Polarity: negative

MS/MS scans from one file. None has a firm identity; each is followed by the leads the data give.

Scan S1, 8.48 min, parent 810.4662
57.0331: 14%
66.9765: 9%
71.0769: 8%
85.0280: 90%
117.0435: 10%
135.0793: 16% = C7H9N3-•
144.0555: 100%
149.0601: 9% = C9H9O2-
151.0409: 9% = C8H7O3-
151.0749: 9%
221.1855: 11%
Result: [M-H]- of C43H65N5O10; best candidate, uncertain: Telithromycin, CCC1OC(=O)C(C)C(=O)C(C)C(OC2OC(C)CC(N(C)C)C2O)C(C)(OC)CC(C)C(=O)C(C)C2N(CCCCn3cnc(-c4cccnc4)c3)C(=O)OC12C.
Possible structures for C43H65N5O10 [M-H]- (probability): 63% Telithromycin, CCC1OC(=O)C(C)C(=O)C(C)C(OC2OC(C)CC(N(C)C)C2O)C(C)(OC)CC(C)C(=O)C(C)C2N(CCCCn3cnc(-c4cccnc4)c3)C(=O)OC12C; 6% CCC1OC(=O)C(C)C(=O)C(C)C(OC2OC(C)CC(N(C)C)C2O)C(C)(O)CC(C)C(=O)C(C)(C)C2N(CCCCn3cnc(-c4cccnc4)c3)C(=O)OC12C; 6% CCC1OC(=O)C(C)C(=O)C(C)C(OC2OC(C)CC(N(C)CC)C2O)C(C)(OC)CC(C)C(=O)C(C)C2N(CCCn3cnc(-c4cccnc4)c3)C(=O)OC12C; 5% CCC1OC(=O)C(C)C(=O)C(C)C(OC2OC(C)CC(N(C)C)C2O)C(C)(OC)CC(C)C(=O)C(C)C2N(CCCCn3cnc(-c4ccncc4)c3)C(=O)OC12C; 20% not listed

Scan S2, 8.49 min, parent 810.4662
85.0281: 100%
109.0641: 11% = C5H7N3-•
111.0431: 12% = C4H5N3O-•
123.0806: 15%
140.0829: 13% = C6H10N3O-
144.0553: 65%
149.0595: 12% = C7H7N3O-•
151.0755: 13%
166.0621: 14% = C7H8N3O2-
192.1669: 9%
221.1970: 12%
236.2075: 8%
358.8529: 9%
419.3326: 9% = C30H43O-
Result: [M-H]- of C43H65N5O10; best candidate, uncertain: Telithromycin, CCC1OC(=O)C(C)C(=O)C(C)C(OC2OC(C)CC(N(C)C)C2O)C(C)(OC)CC(C)C(=O)C(C)C2N(CCCCn3cnc(-c4cccnc4)c3)C(=O)OC12C.
Possible structures for C43H65N5O10 [M-H]- (probability): 63% Telithromycin, CCC1OC(=O)C(C)C(=O)C(C)C(OC2OC(C)CC(N(C)C)C2O)C(C)(OC)CC(C)C(=O)C(C)C2N(CCCCn3cnc(-c4cccnc4)c3)C(=O)OC12C; 6% CCC1OC(=O)C(C)C(=O)C(C)C(OC2OC(C)CC(N(C)C)C2O)C(C)(O)CC(C)C(=O)C(C)(C)C2N(CCCCn3cnc(-c4cccnc4)c3)C(=O)OC12C; 6% CCC1OC(=O)C(C)C(=O)C(C)C(OC2OC(C)CC(N(C)CC)C2O)C(C)(OC)CC(C)C(=O)C(C)C2N(CCCn3cnc(-c4cccnc4)c3)C(=O)OC12C; 5% CCC1OC(=O)C(C)C(=O)C(C)C(OC2OC(C)CC(N(C)C)C2O)C(C)(OC)CC(C)C(=O)C(C)C2N(CCCCn3cnc(-c4ccncc4)c3)C(=O)OC12C; 20% not listed

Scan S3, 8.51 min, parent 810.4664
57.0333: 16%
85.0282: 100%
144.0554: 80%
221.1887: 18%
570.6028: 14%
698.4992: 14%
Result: [M-H]- of C43H65N5O10; best candidate, uncertain: Telithromycin, CCC1OC(=O)C(C)C(=O)C(C)C(OC2OC(C)CC(N(C)C)C2O)C(C)(OC)CC(C)C(=O)C(C)C2N(CCCCn3cnc(-c4cccnc4)c3)C(=O)OC12C.

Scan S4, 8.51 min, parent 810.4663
85.0282: 100%
111.0436: 14% = C4H5N3O-•
135.0804: 12% = C7H9N3-•
140.0829: 15% = C6H10N3O-
143.0702: 13%
144.0553: 76%
151.0744: 19% = C7H9N3O-•
153.0902: 45% = C7H11N3O-•
155.1062: 38%
166.0625: 15% = C7H8N3O2-
303.1591: 39% = C16H21N3O3-•
336.9870: 12%
396.7318: 12%
805.7086: 12%
Result: [M-H]- of C43H65N5O10; best candidate, uncertain: Telithromycin, CCC1OC(=O)C(C)C(=O)C(C)C(OC2OC(C)CC(N(C)C)C2O)C(C)(OC)CC(C)C(=O)C(C)C2N(CCCCn3cnc(-c4cccnc4)c3)C(=O)OC12C.
Possible structures for C43H65N5O10 [M-H]- (probability): 53% Telithromycin, CCC1OC(=O)C(C)C(=O)C(C)C(OC2OC(C)CC(N(C)C)C2O)C(C)(OC)CC(C)C(=O)C(C)C2N(CCCCn3cnc(-c4cccnc4)c3)C(=O)OC12C; 6% CCC1OC(=O)C(C)C(=O)C(C)C(OC2OC(C)CC(N(C)CC)C2O)C(C)(OC)CC(C)C(=O)C(C)C2N(CCCn3cnc(-c4cccnc4)c3)C(=O)OC12C; 5% CCC1OC(=O)C(C)C(=O)C(C)C(OC2OC(C)CC(N(C)C)C2O)C(C)(OC)CC(C)C(=O)C(C)C2N(CCCCn3cnc(-c4ccncc4)c3)C(=O)OC12C; 4% CCC1OC(=O)C(C)C(=O)C(C)C(OC2OC(C)CC(N(C)C)C2O)C(C)(OC)CC(C)C(=O)CC2N(CCCCn3cnc(-c4ccncc4)c3)C(=O)OC12CC; 32% not listed

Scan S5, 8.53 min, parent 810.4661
57.0331: 17%
85.0280: 100%
93.8778: 14%
144.0551: 89%
150.1774: 15%
150.8619: 14%
221.1782: 21% = C14H23NO-•
300.0247: 16%
415.1581: 15% = C29H21NO2-•
Result: [M-H]- of C43H65N5O10; probably Telithromycin, CCC1OC(=O)C(C)C(=O)C(C)C(OC2OC(C)CC(N(C)C)C2O)C(C)(OC)CC(C)C(=O)C(C)C2N(CCCCn3cnc(-c4cccnc4)c3)C(=O)OC12C or a near isomer.
Possible structures for C43H65N5O10 [M-H]- (probability): 48% Telithromycin, CCC1OC(=O)C(C)C(=O)C(C)C(OC2OC(C)CC(N(C)C)C2O)C(C)(OC)CC(C)C(=O)C(C)C2N(CCCCn3cnc(-c4cccnc4)c3)C(=O)OC12C; 10% CCC1OC(=O)C(C)C(=O)C(C)C(OC2OC(C)CC(N(C)C)C2O)C(C)(OC)CC(C)C(=O)C(C)C2N(CCCCn3cnc(-c4ccncc4)c3)C(=O)OC12C; 8% CCC1OC(=O)C(C)C(=O)C(C)C(OC2OC(C)CC(N(C)CC)C2O)C(C)(OC)CC(C)C(=O)C(C)C2N(CCCn3cnc(-c4cccnc4)c3)C(=O)OC12C; 7% CCC1OC(=O)C(C)C(=O)C(C)C(OC2OC(C)CC(N(C)C)C2O)C(C)(OC)CC(C)C(=O)C(C)C2N(CCCCn3cc(-c4cccnc4)cn3)C(=O)OC12C; 27% not listed

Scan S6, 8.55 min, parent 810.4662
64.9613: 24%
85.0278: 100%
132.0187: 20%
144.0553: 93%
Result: [M-H]- of C43H65N5O10; probably Telithromycin, CCC1OC(=O)C(C)C(=O)C(C)C(OC2OC(C)CC(N(C)C)C2O)C(C)(OC)CC(C)C(=O)C(C)C2N(CCCCn3cnc(-c4cccnc4)c3)C(=O)OC12C or a near isomer.

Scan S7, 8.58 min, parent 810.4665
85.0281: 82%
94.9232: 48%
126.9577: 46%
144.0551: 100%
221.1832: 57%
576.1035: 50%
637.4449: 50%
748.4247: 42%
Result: Tentative composition C43H64N5O10-.

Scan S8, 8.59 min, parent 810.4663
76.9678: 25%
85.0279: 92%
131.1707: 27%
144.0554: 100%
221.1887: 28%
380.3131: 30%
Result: Composition C43H64N5O10-; not identified further.

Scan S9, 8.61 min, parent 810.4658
85.0282: 100%
111.0431: 58% = C4H5N3O-•
144.0547: 75%
153.0900: 59% = C7H11N3O-•
171.1324: 46%
260.7195: 43%
304.2706: 75%
304.3085: 51% = C15H38N5O-
313.2402: 50% = C19H29N4-
740.4619: 47%
Result: [M-H]- of C43H65N5O10; best candidate, uncertain: Telithromycin, CCC1OC(=O)C(C)C(=O)C(C)C(OC2OC(C)CC(N(C)C)C2O)C(C)(OC)CC(C)C(=O)C(C)C2N(CCCCn3cnc(-c4cccnc4)c3)C(=O)OC12C.
Possible structures for C43H65N5O10 [M-H]- (probability): 52% Telithromycin, CCC1OC(=O)C(C)C(=O)C(C)C(OC2OC(C)CC(N(C)C)C2O)C(C)(OC)CC(C)C(=O)C(C)C2N(CCCCn3cnc(-c4cccnc4)c3)C(=O)OC12C; 6% CCC1OC(=O)C(C)C(=O)C(C)C(OC2OC(C)CC(N(C)CC)C2O)C(C)(OC)CC(C)C(=O)C(C)C2N(CCCn3cnc(-c4cccnc4)c3)C(=O)OC12C; 4% CCC1OC(=O)C(C)C(=O)C(C)C(OC2OC(C)CC(N(C)C)C2O)C(C)(OC)CC(C)C(=O)C(C)C2N(CCCCn3cnc(-c4ccccc4)n3)C(=O)OC12C; 4% CCC1OC(=O)C(C)C(=O)C(C)C(OC2OC(C)CC(N(C)C)C2O)C(C)(OC)CC(C)C(=O)C(C)C2N(CCCCn3cnc(-c4ccncc4)c3)C(=O)OC12C; 34% not listed

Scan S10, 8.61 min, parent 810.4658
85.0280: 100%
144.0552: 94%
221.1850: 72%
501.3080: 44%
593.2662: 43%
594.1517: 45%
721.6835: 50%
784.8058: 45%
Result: [M-H]- of C43H65N5O10; best candidate, uncertain: Telithromycin, CCC1OC(=O)C(C)C(=O)C(C)C(OC2OC(C)CC(N(C)C)C2O)C(C)(OC)CC(C)C(=O)C(C)C2N(CCCCn3cnc(-c4cccnc4)c3)C(=O)OC12C.
